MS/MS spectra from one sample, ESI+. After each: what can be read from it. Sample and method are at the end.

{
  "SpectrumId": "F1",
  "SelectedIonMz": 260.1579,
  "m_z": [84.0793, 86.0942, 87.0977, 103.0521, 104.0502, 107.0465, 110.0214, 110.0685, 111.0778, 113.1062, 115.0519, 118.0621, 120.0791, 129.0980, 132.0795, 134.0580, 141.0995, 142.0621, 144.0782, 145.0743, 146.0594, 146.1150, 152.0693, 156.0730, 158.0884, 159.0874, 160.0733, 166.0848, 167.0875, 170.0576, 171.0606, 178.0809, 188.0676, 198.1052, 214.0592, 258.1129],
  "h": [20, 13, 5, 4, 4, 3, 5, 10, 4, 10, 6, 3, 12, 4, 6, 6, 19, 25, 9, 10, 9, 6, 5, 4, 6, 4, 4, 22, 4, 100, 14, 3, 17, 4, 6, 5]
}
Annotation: Fragments with one fitting formula: 113.1062 C6H13N2+, 86.0942 C5H12N+, 84.0793 C5H10N+. Eluted at 1.6 min.

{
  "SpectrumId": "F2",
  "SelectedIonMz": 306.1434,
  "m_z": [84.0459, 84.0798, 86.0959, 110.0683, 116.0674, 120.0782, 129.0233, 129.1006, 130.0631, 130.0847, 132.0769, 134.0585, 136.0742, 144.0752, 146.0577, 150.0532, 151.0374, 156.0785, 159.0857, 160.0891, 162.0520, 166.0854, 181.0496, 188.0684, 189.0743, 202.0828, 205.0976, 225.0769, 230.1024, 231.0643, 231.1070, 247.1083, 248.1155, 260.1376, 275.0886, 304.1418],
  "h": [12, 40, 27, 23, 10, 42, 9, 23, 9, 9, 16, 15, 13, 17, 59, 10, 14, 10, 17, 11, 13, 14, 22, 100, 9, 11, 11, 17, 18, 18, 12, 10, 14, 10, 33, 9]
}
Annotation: Ion formula probably C15H20N3O4+. Estimated probability 0.65. Eluted at 1.6 min.
Candidates, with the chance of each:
  Thr-Trp, CC(O)C(N)C(=O)NC(Cc1c[nH]c2ccccc12)C(=O)O as [M+H]+: 15%
  3-(1H-indol-3-yl)-2-(4-oxobutanoylamino)propanoic acid, O=CCCC(=O)NC(Cc1c[nH]c2ccccc12)C(=O)O as [M+NH4]+: 6%
  CC(CNNC(Cc1c[nH]c2ccccc12)C(=O)O)C(=O)O as [M+H]+: 5%
  not listed: 74%
Annotated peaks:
  84.0798 C5H10N+
  86.0959 C5H12N+
  129.1006 C6H13N2O+
  130.0631 C9H8N+
  130.0847 C6H12NO2+
  134.0585 C8H8NO+
  136.0742 C8H10NO+
  144.0752 C5H10N3O2+
  146.0577 C9H8NO+
  150.0532 C8H8NO2+
  151.0374 C8H7O3+
  156.0785 C11H10N+
  162.0520 C9H8NO2+
  166.0854 C9H12NO2+
  188.0684 C11H10NO2+
  202.0828 C12H12NO2+
  231.0643 C13H11O4+ (loss of C2H9N3)
  260.1376 C14H18N3O2+ (loss of CH2O2)

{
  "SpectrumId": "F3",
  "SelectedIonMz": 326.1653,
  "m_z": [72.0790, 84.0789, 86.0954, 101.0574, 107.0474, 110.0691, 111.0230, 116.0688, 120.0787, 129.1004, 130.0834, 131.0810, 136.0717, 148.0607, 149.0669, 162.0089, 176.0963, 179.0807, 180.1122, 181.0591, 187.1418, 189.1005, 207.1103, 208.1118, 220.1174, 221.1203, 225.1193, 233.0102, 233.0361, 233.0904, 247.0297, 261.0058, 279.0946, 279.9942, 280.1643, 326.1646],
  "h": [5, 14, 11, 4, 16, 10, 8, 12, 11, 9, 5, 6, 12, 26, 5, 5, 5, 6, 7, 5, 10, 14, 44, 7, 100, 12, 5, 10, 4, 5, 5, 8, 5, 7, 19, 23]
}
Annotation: Fragments with one fitting formula: 116.0688 C5H10NO2+, 86.0954 C5H12N+, 84.0789 C5H10N+. Eluted at 1.8 min.

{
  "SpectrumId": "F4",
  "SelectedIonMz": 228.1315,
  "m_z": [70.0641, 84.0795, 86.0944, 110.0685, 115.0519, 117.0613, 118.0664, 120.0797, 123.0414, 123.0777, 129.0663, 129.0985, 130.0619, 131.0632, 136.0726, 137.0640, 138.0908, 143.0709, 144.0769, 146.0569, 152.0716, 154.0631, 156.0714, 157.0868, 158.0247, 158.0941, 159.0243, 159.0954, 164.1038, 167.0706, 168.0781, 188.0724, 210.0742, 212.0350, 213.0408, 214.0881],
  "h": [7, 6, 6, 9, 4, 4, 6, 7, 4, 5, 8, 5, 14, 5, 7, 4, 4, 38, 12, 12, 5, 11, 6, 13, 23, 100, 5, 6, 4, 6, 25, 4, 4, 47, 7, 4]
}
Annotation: Fragments with one fitting formula: 86.0944 C5H12N+, 84.0795 C5H10N+, 70.0641 C4H8N+. Eluted at 1.9 min.

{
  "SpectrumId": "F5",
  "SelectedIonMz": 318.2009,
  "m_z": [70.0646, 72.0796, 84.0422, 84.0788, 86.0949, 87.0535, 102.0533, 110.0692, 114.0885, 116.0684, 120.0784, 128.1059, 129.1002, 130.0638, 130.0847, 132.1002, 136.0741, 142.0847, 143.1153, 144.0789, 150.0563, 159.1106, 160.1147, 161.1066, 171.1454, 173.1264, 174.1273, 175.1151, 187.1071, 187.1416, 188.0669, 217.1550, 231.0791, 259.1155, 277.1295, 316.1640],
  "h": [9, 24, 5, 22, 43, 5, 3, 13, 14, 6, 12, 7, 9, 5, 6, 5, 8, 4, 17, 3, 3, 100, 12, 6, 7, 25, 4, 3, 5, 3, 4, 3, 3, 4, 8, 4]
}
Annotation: [M+H]+ of C14H27N3O5; a weak lead is Ser-Val-Leu, CC(C)CC(NC(=O)C(NC(=O)C(N)CO)C(C)C)C(=O)O or something close to it. Estimated probability 0.51. Eluted at 2.1 min.
Candidates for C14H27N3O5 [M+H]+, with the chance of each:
  Ser-Val-Ile, CCC(C)C(NC(=O)C(NC(=O)C(N)CO)C(C)C)C(=O)O: 20%
  Ser-Val-Leu, CC(C)CC(NC(=O)C(NC(=O)C(N)CO)C(C)C)C(=O)O: 15%
  Ser-Leu-Val, CC(C)CC(NC(=O)C(N)CO)C(=O)NC(C(=O)O)C(C)C: 7%
  not listed: 58%
Annotated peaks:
  70.0646 C4H8N+
  72.0796 C4H10N+
  84.0422 C4H6NO+
  84.0788 C5H10N+
  86.0949 C5H12N+
  87.0535 C3H7N2O+
  110.0692 C5H8N3+
  116.0684 C5H10NO2+
  128.1059 C7H14NO+
  129.1002 C6H13N2O+
  130.0638 C9H8N+
  130.0847 C6H12NO2+
  132.1002 C6H14NO2+
  136.0741 C8H10NO+
  143.1153 C7H15N2O+
  159.1106 C7H15N2O2+
  161.1066 C10H13N2+
  173.1264 C8H17N2O2+
  187.1071 C8H15N2O3+

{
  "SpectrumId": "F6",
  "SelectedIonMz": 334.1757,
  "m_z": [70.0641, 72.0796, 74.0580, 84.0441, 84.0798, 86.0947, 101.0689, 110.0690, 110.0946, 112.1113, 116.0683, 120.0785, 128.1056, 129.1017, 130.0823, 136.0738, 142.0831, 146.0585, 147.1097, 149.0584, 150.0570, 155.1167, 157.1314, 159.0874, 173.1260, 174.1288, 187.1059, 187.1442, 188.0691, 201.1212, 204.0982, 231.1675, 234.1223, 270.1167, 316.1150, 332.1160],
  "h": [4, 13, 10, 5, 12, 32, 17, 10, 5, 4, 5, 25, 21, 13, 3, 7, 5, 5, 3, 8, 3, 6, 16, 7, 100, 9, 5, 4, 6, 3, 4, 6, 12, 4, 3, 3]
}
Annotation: Fragments with one fitting formula: 129.1017 C6H13N2O+, 116.0683 C5H10NO2+, 101.0689 C4H9N2O+, 86.0947 C5H12N+, 84.0798 C5H10N+, 84.0441 C4H6NO+, 74.0580 C3H8NO+, 72.0796 C4H10N+. Candidate ion formulas, none certain: C17H24N3O4+ 0.45. Eluted at 2.1 min.

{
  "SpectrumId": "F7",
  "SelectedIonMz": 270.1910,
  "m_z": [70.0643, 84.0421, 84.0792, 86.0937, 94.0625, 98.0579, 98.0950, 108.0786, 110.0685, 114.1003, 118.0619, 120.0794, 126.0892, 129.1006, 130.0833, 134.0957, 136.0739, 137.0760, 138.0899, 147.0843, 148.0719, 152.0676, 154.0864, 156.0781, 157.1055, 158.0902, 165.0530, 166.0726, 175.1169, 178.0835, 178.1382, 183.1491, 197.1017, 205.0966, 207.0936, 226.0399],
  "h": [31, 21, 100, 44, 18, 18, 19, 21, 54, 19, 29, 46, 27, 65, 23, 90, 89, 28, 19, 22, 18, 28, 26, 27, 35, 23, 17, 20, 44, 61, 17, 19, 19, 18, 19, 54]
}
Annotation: Fragments with one fitting formula: 114.1003 C5H12N3+, 98.0950 C6H12N+, 84.0792 C5H10N+, 70.0643 C4H8N+. Eluted at 2.1 min.

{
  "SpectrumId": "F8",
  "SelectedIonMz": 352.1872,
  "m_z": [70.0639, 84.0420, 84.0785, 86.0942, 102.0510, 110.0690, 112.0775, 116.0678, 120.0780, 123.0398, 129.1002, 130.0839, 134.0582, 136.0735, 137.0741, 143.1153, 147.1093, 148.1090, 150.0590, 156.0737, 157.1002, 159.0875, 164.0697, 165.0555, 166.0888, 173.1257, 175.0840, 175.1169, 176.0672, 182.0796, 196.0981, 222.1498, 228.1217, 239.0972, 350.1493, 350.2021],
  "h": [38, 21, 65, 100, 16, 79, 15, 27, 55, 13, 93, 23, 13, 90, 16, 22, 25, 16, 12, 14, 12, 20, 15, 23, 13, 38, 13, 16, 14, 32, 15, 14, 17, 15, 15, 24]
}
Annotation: Ion formula probably C17H26N3O5+. Estimated probability 0.65. Eluted at 2.2 min.
Annotated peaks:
  70.0639 C4H8N+
  86.0942 C5H12N+
  110.0690 C5H8N3+
  123.0398 C2H7N2O4+
  129.1002 C6H13N2O+
  130.0839 C6H12NO2+
  134.0582 C8H8NO+
  136.0735 C8H10NO+
  143.1153 C7H15N2O+
  156.0737 C6H10N3O2+
  157.1002 C12H13+
  164.0697 C9H10NO2+
  173.1257 C8H17N2O2+
  175.0840 C10H11N2O+
  176.0672 C10H10NO2+
  182.0796 C9H12NO3+
  228.1217 C11H18NO4+

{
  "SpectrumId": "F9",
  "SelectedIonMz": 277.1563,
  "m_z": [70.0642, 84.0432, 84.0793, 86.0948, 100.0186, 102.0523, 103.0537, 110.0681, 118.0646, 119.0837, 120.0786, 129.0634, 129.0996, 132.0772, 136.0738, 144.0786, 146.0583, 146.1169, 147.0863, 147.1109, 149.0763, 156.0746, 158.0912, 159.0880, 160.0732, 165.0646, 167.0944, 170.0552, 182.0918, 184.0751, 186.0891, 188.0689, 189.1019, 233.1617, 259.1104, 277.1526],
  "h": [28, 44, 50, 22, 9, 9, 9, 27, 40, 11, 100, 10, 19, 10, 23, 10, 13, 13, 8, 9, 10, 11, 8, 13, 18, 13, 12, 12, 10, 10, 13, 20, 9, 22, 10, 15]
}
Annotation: Fragments with one fitting formula: 146.1169 C7H16NO2+, 118.0646 C8H8N+, 103.0537 C8H7+, 86.0948 C5H12N+, 84.0793 C5H10N+, 84.0432 C4H6NO+, 70.0642 C4H8N+. Candidate ion formulas, none certain: C12H25N2O3S+ 0.11. Eluted at 2.2 min.

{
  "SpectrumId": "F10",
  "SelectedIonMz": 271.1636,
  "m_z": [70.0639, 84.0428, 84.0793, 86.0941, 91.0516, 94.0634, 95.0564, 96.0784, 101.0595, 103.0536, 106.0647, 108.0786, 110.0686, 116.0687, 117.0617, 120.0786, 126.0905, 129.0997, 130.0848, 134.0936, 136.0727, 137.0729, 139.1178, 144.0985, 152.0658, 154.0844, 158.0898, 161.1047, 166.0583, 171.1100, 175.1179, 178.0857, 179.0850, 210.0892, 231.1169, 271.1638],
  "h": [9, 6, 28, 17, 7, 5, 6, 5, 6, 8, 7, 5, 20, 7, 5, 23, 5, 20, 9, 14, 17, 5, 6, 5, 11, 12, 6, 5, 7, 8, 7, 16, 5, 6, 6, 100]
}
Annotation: Ion formula probably C13H23N2O4+. A better scan would help confirm this. Estimated probability 0.79. Eluted at 2.3 min.
Annotated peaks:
  70.0639 C4H8N+
  84.0428 C4H6NO+
  84.0793 C5H10N+
  94.0634 C6H8N+
  101.0595 C5H9O2+
  103.0536 C8H7+
  106.0647 C7H8N+
  108.0786 C7H10N+
  116.0687 C5H10NO2+
  126.0905 C7H12NO+
  129.0997 C6H13N2O+
  130.0848 C6H12NO2+
  134.0936 C9H12N+
  154.0844 C8H12NO2+
  161.1047 C10H13N2+
  171.1100 C8H15N2O2+
  271.1638 C13H23N2O4+ precursor

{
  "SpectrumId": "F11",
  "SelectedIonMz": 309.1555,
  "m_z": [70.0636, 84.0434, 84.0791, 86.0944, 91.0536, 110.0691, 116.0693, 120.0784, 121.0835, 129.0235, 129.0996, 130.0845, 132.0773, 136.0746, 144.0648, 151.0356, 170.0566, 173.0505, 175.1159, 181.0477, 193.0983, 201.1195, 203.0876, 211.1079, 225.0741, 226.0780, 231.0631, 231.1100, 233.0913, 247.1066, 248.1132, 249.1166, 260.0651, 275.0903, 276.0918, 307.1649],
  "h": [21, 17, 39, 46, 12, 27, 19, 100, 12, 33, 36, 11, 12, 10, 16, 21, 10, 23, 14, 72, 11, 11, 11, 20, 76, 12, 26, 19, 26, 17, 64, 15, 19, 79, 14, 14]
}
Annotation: Fragments with one fitting formula: 116.0693 C5H10NO2+, 91.0536 C7H7+, 86.0944 C5H12N+, 84.0791 C5H10N+, 84.0434 C4H6NO+, 70.0636 C4H8N+. Eluted at 2.4 min.

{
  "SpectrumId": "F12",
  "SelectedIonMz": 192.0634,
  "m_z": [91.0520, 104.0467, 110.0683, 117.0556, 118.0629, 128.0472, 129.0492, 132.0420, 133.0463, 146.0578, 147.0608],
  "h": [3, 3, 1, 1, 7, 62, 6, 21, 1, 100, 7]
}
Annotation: Likely (2-oxo-2,3-dihydro-1H-indol-3-yl)acetic acid, O=C(O)CC1C(O)=Nc2ccccc21 (C10H9NO3, [M+H]+). Likely class: Indoles and derivatives. Estimated probability 0.88. Eluted at 2.4 min.
Candidates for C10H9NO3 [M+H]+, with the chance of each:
  (2-oxo-2,3-dihydro-1H-indol-3-yl)acetic acid, O=C(O)CC1C(O)=Nc2ccccc21: 88%
  not listed: 12%
Annotated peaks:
  118.0629 C8H8N+ (loss of C2H2O3)
  128.0472 C9H6N+ (loss of CH2O2 + H2O)
  132.0420 C8H6NO+ from *C1C(O)=Nc2ccccc21
  146.0578 C9H8NO+ (loss of CH2O2)

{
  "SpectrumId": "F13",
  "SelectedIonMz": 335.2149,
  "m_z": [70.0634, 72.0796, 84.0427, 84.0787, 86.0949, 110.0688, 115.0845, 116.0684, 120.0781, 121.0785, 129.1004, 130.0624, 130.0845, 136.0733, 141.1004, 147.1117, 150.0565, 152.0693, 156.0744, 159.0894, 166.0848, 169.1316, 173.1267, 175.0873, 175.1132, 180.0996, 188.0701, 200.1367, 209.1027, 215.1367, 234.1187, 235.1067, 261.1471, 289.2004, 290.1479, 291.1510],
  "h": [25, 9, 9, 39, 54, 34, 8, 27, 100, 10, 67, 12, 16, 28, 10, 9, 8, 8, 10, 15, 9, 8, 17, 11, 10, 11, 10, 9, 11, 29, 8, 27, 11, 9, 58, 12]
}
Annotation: Fragments with one fitting formula: 116.0684 C5H10NO2+, 115.0845 C5H11N2O+, 86.0949 C5H12N+, 84.0787 C5H10N+, 72.0796 C4H10N+, 70.0634 C4H8N+. Eluted at 2.5 min.

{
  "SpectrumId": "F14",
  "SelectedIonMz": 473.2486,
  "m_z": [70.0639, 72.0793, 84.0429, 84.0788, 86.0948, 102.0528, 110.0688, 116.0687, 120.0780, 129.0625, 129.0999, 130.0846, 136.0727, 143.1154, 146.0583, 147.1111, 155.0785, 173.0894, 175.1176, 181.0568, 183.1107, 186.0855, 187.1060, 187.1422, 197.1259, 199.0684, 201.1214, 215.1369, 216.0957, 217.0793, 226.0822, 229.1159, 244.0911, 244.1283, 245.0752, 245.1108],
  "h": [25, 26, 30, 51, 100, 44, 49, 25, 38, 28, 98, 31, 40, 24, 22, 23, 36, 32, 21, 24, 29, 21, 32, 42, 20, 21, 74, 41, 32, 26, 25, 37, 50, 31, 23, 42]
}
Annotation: Fragments with one fitting formula: 116.0687 C5H10NO2+, 102.0528 C4H8NO2+, 86.0948 C5H12N+, 84.0788 C5H10N+, 72.0793 C4H10N+, 70.0639 C4H8N+. Eluted at 2.5 min.

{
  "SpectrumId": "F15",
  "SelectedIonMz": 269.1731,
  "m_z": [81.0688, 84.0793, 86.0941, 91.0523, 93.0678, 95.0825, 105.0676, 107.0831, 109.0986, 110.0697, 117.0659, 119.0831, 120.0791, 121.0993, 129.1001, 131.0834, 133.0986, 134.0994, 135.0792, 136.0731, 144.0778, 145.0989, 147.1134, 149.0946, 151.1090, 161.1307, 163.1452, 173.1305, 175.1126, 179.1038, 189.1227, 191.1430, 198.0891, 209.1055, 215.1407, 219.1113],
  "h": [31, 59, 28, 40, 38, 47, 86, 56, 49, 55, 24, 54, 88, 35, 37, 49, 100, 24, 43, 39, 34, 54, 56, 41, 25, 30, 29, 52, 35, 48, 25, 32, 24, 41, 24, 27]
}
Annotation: Losses from the precursor: 3 H2O to 215.1407. Fragments with one fitting formula: 161.1307 C12H17+, 84.0793 C5H10N+, 81.0688 C6H9+. Eluted at 2.5 min.

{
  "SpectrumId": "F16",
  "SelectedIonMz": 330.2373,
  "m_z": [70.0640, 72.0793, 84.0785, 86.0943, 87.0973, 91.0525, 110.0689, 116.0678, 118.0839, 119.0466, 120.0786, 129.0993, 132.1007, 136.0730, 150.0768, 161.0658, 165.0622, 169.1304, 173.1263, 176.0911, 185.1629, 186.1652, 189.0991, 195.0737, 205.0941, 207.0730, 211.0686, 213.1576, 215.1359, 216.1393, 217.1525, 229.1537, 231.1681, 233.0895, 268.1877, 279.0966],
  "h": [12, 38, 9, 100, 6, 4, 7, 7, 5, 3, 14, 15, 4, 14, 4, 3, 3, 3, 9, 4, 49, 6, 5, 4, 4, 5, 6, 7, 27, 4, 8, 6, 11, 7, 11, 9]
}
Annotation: Ion C16H32N3O4+, likely [M+H]+ of C16H31N3O4; structure open. Estimated probability 0.94. Eluted at 2.6 min.
Candidates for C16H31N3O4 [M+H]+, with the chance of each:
  Leu-Val-Val, CC(C)CC(N)C(=O)NC(C(=O)NC(C(=O)O)C(C)C)C(C)C: 11%
  Ile-Val-Val, CCC(C)C(N)C(=O)NC(C(=O)NC(C(=O)O)C(C)C)C(C)C: 5%
  Val-Ile-Val, CCC(C)C(NC(=O)C(N)C(C)C)C(=O)NC(C(=O)O)C(C)C: 5%
  Val-Leu-Val, CC(C)CC(NC(=O)C(N)C(C)C)C(=O)NC(C(=O)O)C(C)C: 3%
  not listed: 76%
Annotated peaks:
  70.0640 C4H8N+
  72.0793 C4H10N+
  84.0785 C5H10N+
  86.0943 C5H12N+
  110.0689 C5H8N3+
  118.0839 C5H12NO2+
  132.1007 C6H14NO2+
  136.0730 C8H10NO+
  173.1263 C8H17N2O2+
  185.1629 C10H21N2O+
  213.1576 C11H21N2O2+
  215.1359 C10H19N2O3+
  217.1525 C10H21N2O3+
  229.1537 C11H21N2O3+
  231.1681 C11H23N2O3+ (loss of C5H9NO)
  268.1877 C15H26NO3+ (loss of CH6N2O)

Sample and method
Species: Homo sapiens
Acquired on: maXis
Preparation in this study: Fecal reference materials analysed by LC-QTOF (maXis) in positive polarity; blanks and pooled QC mix injected between sample batches.
Material: homogenized human fecal material
Method: positive polarity, maXis Q-TOF
Title: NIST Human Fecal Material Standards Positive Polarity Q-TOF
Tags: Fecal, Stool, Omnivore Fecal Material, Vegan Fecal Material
